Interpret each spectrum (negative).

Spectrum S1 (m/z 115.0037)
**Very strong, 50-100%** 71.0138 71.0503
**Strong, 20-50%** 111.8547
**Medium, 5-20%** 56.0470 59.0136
Likely formula C4H4O4 ([M-H]-, ion C4H3O4-). A better scan would help confirm this. (p = 0.84) The spectrum may be mixed. tR 0.5 min. CE 40.
Assigned peaks: 71.0138 = C3H3O2- (loss of CO2); 59.0136 = C2H3O2- (loss of C2O2)
Candidates for C4H4O4 [M-H]-, with the chance of each: Fumaric acid, O=C(O)C=CC(=O)O: 0.35; 3,4-dioxobutanoic acid, O=CC(=O)CC(=O)O: 0.04; 3-hydroxy-4-oxobut-2-enoic acid, O=CC(O)=CC(=O)O: 0.03; something else: 0.58

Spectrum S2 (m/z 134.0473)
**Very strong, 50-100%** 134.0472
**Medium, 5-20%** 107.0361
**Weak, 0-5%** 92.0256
Composition C5H4N5-; not identified further. (p = 1.00). tR 1.0 min. CE 40.
Assigned peaks: 134.0472 = precursor; 107.0361 = C4H3N4- (loss of HCN); 92.0256 = C4H2N3- (loss of CH2N2)

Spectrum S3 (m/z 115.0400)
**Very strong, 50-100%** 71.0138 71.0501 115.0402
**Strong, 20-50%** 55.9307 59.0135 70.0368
Likely formula C5H8O3 ([M-H]-, ion C5H7O3-). (p = 0.89) The spectrum may be mixed. tR 1.2 min. CE 40.
Assigned peaks: 115.0402 = precursor; 71.0501 = C4H7O- (loss of CO2); 71.0138 = C3H3O2- (loss of C2H4O); 59.0135 = C2H3O2- (loss of C3H4O)
Candidates for C5H8O3 [M-H]-, with the chance of each: 4-methyloxetane-2-carboxylic acid, CC1CC(C(=O)O)O1: 0.26; Hydroxyethyl acrylate, C=CC(=O)OCCO: 0.13; 4-hydroxy-2-oxopentanal, CC(O)CC(=O)C=O (in silico): 0.03; something else: 0.58

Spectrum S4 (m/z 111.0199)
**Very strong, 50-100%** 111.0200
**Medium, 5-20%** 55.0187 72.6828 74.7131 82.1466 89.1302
Composition C4H3N2O2-; not identified further. A better scan would help confirm this. tR 1.4 min. CE 40.

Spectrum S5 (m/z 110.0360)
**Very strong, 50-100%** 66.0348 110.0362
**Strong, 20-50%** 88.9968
Composition C4H4N3O-; not identified further. A better scan would help confirm this. The spectrum may be mixed. tR 1.7 min. CE 40.

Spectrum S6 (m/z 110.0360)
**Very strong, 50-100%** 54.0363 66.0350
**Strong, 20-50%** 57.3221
Composition C4H4N3O-; not identified further. A better scan would help confirm this. tR 2.3 min. CE 40.

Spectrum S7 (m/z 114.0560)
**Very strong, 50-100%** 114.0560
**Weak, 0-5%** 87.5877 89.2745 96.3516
Composition C5H8NO2-; not identified further. A better scan would help confirm this. tR 3.1 min. CE 40.

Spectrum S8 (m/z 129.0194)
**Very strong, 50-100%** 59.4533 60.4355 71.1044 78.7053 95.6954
Composition C5H5O4-; not identified further. A better scan would help confirm this. Some main peaks are unassigned, so the spectrum may be mixed. The spectrum may be mixed. tR 4.0 min. CE 40.

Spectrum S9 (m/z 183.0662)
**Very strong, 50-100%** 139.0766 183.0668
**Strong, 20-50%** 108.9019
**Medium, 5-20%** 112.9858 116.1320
Likely formula C9H12O4 ([M-H]-, ion C9H11O4-). (p = 0.89). tR 4.4 min. CE 40.
Assigned peaks: 183.0668 = precursor; 139.0766 = C8H11O2- (loss of CO2)

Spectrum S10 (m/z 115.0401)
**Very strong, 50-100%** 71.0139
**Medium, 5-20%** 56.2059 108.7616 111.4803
Likely formula C5H8O3 ([M-H]-, ion C5H7O3-). A better scan would help confirm this. (p = 0.83) The spectrum may be mixed. tR 4.5 min. CE 40.
Assigned peaks: 71.0139 = C3H3O2- (loss of C2H4O)
Candidates for C5H8O3 [M-H]-, with the chance of each: 4-methyloxetane-2-carboxylic acid, CC1CC(C(=O)O)O1: 0.07; 4-hydroxy-3-methylbut-2-enoic acid, CC(=CC(=O)O)CO: 0.05; 2-Oxopentanoic acid, CCCC(=O)C(=O)O: 0.04; something else: 0.84

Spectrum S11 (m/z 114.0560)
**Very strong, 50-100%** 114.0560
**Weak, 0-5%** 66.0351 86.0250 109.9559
Likely formula C5H9NO2 ([M-H]-, ion C5H8NO2-). (p = 0.89). tR 4.8 min. CE 40.
Assigned peaks: 114.0560 = precursor; 86.0250 = C3H4NO2- (loss of C2H4); 66.0351 = C4H4N- (loss of CH4O2)

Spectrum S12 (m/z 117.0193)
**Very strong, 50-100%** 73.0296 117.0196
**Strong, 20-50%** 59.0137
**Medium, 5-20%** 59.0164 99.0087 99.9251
Neutral losses: CO2 to 73.0296. Small ions: 99.0087 C4H3O3-, 73.0296 C3H5O2-, 59.0137 C2H3O2-. No confident formula. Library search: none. The spectrum may be mixed. tR 5.0 min. CE 40.

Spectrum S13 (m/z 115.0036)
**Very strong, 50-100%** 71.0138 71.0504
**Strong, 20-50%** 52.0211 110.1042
Likely formula C4H4O4 ([M-H]-, ion C4H3O4-). The spectrum may be mixed. tR 5.6 min. CE 40.

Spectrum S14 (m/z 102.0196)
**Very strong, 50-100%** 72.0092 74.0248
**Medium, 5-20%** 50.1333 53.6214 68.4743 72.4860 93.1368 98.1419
Likely formula C3H5NO3 ([M-H]-, ion C3H4NO3-). (p = 0.92). tR 7.1 min. CE 40.
Assigned peaks: 74.0248 = C2H4NO2- (loss of CO); 72.0092 = C2H2NO2- (loss of CH2O)
Candidates for C3H5NO3 [M-H]-, with the chance of each: N-formylglycine, O=CNCC(=O)O: 0.07; O=C1CON(O)C1: 0.03; something else: 0.90

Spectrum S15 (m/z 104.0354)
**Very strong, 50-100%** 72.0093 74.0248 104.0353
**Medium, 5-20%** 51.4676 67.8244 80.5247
Tentatively SERINE, NC(CO)C(=O)O or a related isomer (C3H7NO3, [M-H]-). Class: Carboxylic acids and derivatives. (p = 0.62). tR 7.4 min. CE 40.
Assigned peaks: 104.0353 = precursor; 74.0248 = C2H4NO2- (loss of CH2O); 72.0093 = C2H2NO2- (loss of CH4O)
Candidates for C3H7NO3 [M-H]-, with the chance of each: SERINE, NC(CO)C(=O)O: 0.44; something else: 0.56

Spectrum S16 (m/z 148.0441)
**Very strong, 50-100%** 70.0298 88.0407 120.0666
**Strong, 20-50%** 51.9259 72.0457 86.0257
Composition C5H10NO2S-; not identified further. (p = 0.94). tR 7.5 min. CE 40.
Assigned peaks: 88.0407 = C3H6NO2- (loss of C2H4S); 86.0257 = C3H4NO2- (loss of C2H6S); 72.0457 = C3H6NO- (loss of C2H4OS); 70.0298 = C3H4NO- (loss of C2H6OS)

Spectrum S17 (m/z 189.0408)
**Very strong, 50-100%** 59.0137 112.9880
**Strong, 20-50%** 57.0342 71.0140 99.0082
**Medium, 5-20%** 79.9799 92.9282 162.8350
Ion formula probably C7H9O6-. (p = 0.68). tR 7.5 min. CE 40.
Assigned peaks: 112.9880 = C4HO4- (loss of C3H8O2); 99.0082 = C4H3O3- (loss of C3H6O3); 71.0140 = C3H3O2- (loss of C4H6O4); 59.0137 = C2H3O2- (loss of C5H6O4); 57.0342 = C3H5O- (loss of C4H4O5)
Candidates for C7H10O6 [M-H]-, with the chance of each: 4-(2,3-dihydroxypropoxy)-4-oxobut-2-enoic acid, O=C(O)C=CC(=O)OCC(O)CO: 0.13; something else: 0.87

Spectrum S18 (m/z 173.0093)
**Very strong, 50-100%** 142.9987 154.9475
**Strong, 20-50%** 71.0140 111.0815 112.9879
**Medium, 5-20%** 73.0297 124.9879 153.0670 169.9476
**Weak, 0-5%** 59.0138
Composition C6H5O6-; not identified further. Class: Lactones. (p = 1.00) The spectrum may be mixed. tR 7.8 min. CE 40.
Assigned peaks: 142.9987 = C5H3O5- (loss of CH2O); 112.9879 = C4HO4- (loss of C2H4O2); 73.0297 = C3H5O2- (loss of C3O4); 71.0140 = C3H3O2- (loss of C3H2O4); 59.0138 = C2H3O2- (loss of C4H2O4)

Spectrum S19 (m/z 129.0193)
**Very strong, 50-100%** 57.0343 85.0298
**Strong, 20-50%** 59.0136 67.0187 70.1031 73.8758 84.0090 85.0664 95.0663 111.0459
Likely formula C5H6O4 ([M-H]-, ion C5H5O4-). A better scan would help confirm this. (p = 0.87) The spectrum may be mixed. tR 8.0 min. CE 40.
Assigned peaks: 85.0298 = C4H5O2- (loss of CO2); 67.0187 = C4H3O- (loss of CH2O3); 59.0136 = C2H3O2- (loss of C3H2O2); 57.0343 = C3H5O- (loss of C2O3)
Candidates for C5H6O4 [M-H]-, with the chance of each: Acetylpyruvic acid, CC(=O)CC(=O)C(=O)O: 0.31; 4,5-dihydroxy-3-methyl-3H-furan-2-one, CC1C(=O)OC(O)=C1O: 0.07; something else: 0.62

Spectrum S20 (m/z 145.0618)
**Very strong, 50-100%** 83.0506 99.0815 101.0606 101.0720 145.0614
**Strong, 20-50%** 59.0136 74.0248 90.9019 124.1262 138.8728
Likely formula C5H10N2O3 ([M-H]-, ion C5H9N2O3-). The spectrum may be mixed. tR 8.1 min. CE 40.

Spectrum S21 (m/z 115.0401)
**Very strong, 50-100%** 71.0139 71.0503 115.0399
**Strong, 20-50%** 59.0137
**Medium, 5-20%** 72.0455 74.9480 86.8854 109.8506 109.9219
Likely formula C5H8O3 ([M-H]-, ion C5H7O3-). (p = 0.90). tR 8.2 min. CE 40.
Assigned peaks: 115.0399 = precursor; 71.0503 = C4H7O- (loss of CO2); 71.0139 = C3H3O2- (loss of C2H4O); 59.0137 = C2H3O2- (loss of C3H4O)
Candidates for C5H8O3 [M-H]-, with the chance of each: 5-oxopentanoate, O=CCCCC(=O)O: 0.16; something else: 0.84

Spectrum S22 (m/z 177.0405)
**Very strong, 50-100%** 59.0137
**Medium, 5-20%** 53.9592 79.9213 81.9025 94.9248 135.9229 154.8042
Ion formula probably C6H9O6-. (p = 0.89). tR 8.3 min. CE 40.
Assigned peaks: 59.0137 = C2H3O2- (loss of C4H6O4)

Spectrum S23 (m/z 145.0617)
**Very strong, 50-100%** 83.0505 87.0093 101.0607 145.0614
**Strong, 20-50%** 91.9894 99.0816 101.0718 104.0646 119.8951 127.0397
Likely formula C5H10N2O3 ([M-H]-, ion C5H9N2O3-). The spectrum may be mixed. tR 8.7 min. CE 40.

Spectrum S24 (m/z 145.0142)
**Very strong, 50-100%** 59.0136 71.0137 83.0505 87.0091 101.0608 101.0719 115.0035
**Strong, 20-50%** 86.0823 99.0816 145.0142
Composition C5H5O5-; not identified further. The spectrum may be mixed. tR 8.9 min. CE 40.

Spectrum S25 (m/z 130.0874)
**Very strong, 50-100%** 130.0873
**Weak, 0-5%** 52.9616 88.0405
Composition C6H12NO2-; not identified further. A better scan would help confirm this. (p = 0.97). tR 8.9 min. CE 40.
Assigned peaks: 130.0873 = precursor; 88.0405 = C3H6NO2- (loss of C3H6)

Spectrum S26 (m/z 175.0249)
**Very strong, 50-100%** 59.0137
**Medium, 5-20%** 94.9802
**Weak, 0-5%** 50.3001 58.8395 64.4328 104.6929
Composition C6H7O6-; not identified further. A better scan would help confirm this. (p = 0.97). tR 9.1 min. CE 40.
Assigned peaks: 59.0137 = C2H3O2- (loss of C4H4O4)

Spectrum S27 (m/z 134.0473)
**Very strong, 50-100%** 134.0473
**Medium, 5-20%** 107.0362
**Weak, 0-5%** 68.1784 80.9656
Composition C5H4N5-; not identified further. (p = 1.00). tR 9.2 min. CE 40.
Assigned peaks: 134.0473 = precursor; 107.0362 = C4H3N4- (loss of HCN)

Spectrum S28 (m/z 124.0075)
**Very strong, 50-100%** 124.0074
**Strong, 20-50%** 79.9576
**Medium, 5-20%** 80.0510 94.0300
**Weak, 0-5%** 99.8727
Tentatively Taurine, NCCS(=O)(=O)O (C2H7NO3S, [M-H]-). (p = 0.50). tR 9.3 min. CE 40.
Candidates for C2H7NO3S [M-H]-, with the chance of each: Taurine, NCCS(=O)(=O)O: 0.50; dimethylsulfamic acid, CN(C)S(=O)(=O)O: 0.04; something else: 0.46

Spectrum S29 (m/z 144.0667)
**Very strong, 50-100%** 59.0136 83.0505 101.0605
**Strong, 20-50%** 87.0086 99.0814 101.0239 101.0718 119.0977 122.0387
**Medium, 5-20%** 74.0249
Likely formula C6H11NO3 ([M-H]-, ion C6H10NO3-). (p = 0.88). tR 9.7 min. CE 40.
Assigned peaks: 101.0605 = C5H9O2- (loss of HNCO); 101.0239 = C4H5O3- (loss of C2H5N); 87.0086 = C3H3O3- (loss of C3H7N); 83.0505 = C5H7O- (loss of CH3NO2); 74.0249 = C2H4NO2- (loss of C4H6O); 59.0136 = C2H3O2- (loss of C4H7NO)

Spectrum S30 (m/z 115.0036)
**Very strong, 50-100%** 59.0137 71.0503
Ion formula probably C4H3O4-. The spectrum may be mixed. tR 10.0 min. CE 40.

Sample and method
Sample origin: Homo sapiens
Instrument: Thermo Q Exactive Plus Orbitrap
Clinical group: glioblastoma
Material: peripheral blood myeloid cells
Sample: treatment: PBMC; chromatography: HILIC; Water''s Xbridge amide (100 x 3mm, 3.5 um)
Title: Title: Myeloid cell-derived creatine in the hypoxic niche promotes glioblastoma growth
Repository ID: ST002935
